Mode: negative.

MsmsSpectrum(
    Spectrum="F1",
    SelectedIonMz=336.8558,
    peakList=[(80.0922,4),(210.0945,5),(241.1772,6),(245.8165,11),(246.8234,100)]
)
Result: Reads as inorganic or metal-containing ion. Confidence 0.65. Eluted at 5.3 min. CE 21.5.

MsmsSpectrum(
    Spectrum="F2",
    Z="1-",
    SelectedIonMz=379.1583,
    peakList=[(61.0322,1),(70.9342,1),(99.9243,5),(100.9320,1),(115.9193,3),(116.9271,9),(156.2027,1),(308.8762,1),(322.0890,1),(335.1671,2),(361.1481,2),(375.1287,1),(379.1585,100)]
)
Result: Losses from the precursor: H2O to 361.1481, CO2 to 335.1671. Eluted at 5.3 min. CE 21.5.

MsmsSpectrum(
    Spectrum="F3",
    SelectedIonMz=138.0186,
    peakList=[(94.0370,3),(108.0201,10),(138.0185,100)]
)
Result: Reads as inorganic or metal-containing ion. This scan alone may not settle the call. Confidence 0.78. Eluted at 5.3 min. CE 21.5.

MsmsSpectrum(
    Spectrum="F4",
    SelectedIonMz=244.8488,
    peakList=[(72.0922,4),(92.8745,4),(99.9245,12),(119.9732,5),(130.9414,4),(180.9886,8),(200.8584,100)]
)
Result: Reads as inorganic or metal-containing ion. This scan alone may not settle the call. Confidence 0.78. Eluted at 5.2 min. CE 21.5.

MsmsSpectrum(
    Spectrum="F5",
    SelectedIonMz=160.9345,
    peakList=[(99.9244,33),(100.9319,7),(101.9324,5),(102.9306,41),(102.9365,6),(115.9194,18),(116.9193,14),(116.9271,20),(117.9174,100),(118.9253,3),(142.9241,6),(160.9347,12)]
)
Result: Reads as inorganic or metal-containing ion. Confidence 0.80. The spectrum may be mixed. Eluted at 5.3 min. CE 21.5.

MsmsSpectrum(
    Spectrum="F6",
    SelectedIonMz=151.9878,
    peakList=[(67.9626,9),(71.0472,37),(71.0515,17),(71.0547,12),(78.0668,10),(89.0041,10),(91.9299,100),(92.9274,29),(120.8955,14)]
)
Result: Reads as inorganic or metal-containing ion. Confidence 0.80. Eluted at 5.3 min. CE 21.5.

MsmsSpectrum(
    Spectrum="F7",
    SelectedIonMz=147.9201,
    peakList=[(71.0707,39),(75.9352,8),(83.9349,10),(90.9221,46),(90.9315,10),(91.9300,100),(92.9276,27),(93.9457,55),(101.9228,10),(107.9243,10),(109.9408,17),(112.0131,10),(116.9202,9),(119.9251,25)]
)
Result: Reads as inorganic or metal-containing ion. Confidence 0.80. Eluted at 5.3 min. CE 21.5.

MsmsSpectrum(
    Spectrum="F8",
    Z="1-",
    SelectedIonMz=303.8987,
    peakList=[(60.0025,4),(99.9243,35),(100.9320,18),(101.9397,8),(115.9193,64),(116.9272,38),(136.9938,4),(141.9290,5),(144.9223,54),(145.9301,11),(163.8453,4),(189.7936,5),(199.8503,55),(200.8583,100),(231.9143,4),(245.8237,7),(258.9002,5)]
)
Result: Reads as inorganic or metal-containing ion. Confidence 0.80. Eluted at 5.3 min. CE 21.5.

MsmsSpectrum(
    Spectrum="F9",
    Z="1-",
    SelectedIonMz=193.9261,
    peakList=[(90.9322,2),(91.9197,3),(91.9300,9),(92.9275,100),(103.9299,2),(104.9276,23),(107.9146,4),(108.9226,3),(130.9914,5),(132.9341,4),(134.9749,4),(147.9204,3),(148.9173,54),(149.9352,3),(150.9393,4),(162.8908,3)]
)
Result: Reads as inorganic or metal-containing ion. Confidence 0.80. Eluted at 5.3 min. CE 21.5.

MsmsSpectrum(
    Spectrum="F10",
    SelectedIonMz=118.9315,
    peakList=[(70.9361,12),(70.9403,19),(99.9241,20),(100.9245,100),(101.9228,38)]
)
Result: Reads as inorganic or metal-containing ion. Confidence 0.80. The spectrum may be mixed. Eluted at 5.3 min. CE 21.5.

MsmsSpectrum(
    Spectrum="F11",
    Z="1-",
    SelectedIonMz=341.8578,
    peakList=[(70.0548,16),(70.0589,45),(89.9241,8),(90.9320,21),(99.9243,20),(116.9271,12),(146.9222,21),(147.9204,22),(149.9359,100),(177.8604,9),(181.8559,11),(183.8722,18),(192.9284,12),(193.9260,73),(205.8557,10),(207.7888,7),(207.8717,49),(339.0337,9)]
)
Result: Reads as inorganic or metal-containing ion. Confidence 0.80. Eluted at 5.3 min. CE 21.5.

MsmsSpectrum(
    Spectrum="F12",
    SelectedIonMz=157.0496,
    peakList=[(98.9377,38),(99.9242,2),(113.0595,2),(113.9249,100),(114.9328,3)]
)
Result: Reads as inorganic or metal-containing ion. Confidence 0.80. The spectrum may be mixed. Eluted at 5.3 min. CE 21.5.

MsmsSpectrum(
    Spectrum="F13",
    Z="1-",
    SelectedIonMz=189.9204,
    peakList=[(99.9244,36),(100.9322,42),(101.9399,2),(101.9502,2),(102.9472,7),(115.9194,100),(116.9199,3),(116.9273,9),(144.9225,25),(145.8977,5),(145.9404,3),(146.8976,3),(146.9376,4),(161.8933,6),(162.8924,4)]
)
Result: Reads as inorganic or metal-containing ion. Confidence 0.80. Eluted at 5.3 min. CE 21.5.

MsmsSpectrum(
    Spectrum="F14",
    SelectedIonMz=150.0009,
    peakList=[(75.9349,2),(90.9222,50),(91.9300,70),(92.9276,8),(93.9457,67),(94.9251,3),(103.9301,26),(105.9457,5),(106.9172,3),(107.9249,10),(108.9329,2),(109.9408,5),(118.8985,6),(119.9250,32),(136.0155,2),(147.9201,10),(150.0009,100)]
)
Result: Reads as inorganic or metal-containing ion. Confidence 0.80. The spectrum may be mixed. Eluted at 5.3 min. CE 21.5.

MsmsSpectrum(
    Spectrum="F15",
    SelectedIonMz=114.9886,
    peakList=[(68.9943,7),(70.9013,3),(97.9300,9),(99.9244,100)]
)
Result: Reads as inorganic or metal-containing ion. This scan alone may not settle the call. Confidence 0.78. The spectrum may be mixed. Eluted at 5.3 min. CE 21.5.

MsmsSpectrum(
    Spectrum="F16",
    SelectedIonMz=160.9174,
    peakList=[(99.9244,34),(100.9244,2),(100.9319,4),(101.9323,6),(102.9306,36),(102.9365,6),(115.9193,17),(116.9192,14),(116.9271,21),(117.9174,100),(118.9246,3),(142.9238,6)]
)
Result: Reads as inorganic or metal-containing ion. Confidence 0.80. The spectrum may be mixed. Eluted at 5.3 min. CE 21.5.

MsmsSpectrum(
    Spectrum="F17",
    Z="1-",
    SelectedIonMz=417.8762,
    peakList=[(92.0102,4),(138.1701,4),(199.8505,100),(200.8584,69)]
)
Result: Reads as inorganic or metal-containing ion. Confidence 0.65. Eluted at 5.2 min. CE 21.5.

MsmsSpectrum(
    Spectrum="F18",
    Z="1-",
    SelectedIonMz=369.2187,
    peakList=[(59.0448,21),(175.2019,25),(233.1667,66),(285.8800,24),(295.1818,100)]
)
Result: Best ion formula, uncertain: C22H29N2O3-. Confidence 0.66. Eluted at 5.3 min. CE 21.5.
Fragment ions: 233.1667: C14H21N2O- | 295.1818: C19H23N2O-

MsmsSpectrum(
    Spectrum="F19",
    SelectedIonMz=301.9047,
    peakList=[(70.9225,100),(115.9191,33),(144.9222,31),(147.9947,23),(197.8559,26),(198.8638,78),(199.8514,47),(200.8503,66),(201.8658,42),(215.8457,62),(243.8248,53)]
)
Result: Reads as inorganic or metal-containing ion. Confidence 0.80. Eluted at 5.3 min. CE 21.5.

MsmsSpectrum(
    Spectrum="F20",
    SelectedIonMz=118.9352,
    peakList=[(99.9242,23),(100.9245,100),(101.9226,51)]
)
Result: Reads as inorganic or metal-containing ion. This scan alone may not settle the call. Confidence 0.78. The spectrum may be mixed. Eluted at 5.3 min. CE 21.5.

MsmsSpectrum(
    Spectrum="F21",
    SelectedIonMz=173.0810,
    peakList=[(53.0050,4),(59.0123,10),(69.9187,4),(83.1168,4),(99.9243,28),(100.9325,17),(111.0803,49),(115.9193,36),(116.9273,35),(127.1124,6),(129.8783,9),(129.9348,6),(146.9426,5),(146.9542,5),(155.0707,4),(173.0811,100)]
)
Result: Reads as inorganic or metal-containing ion. Confidence 0.80. Eluted at 5.3 min. CE 21.5.

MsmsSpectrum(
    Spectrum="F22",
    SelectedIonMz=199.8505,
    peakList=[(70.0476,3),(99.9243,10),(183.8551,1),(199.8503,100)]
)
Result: Reads as inorganic or metal-containing ion. This scan alone may not settle the call. Confidence 0.78. Eluted at 5.3 min. CE 21.5.

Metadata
Organism or sample type: Solanum lycopersicum
Acquired on: Thermo Q Exactive Plus Orbitrap
Sample: treatment: control (no waterlogging); strain: Moneymaker; material: roots; extract: isopropanol/chloroform/methanol lipid extraction; method: C30 reversed phase, negative mode
Study: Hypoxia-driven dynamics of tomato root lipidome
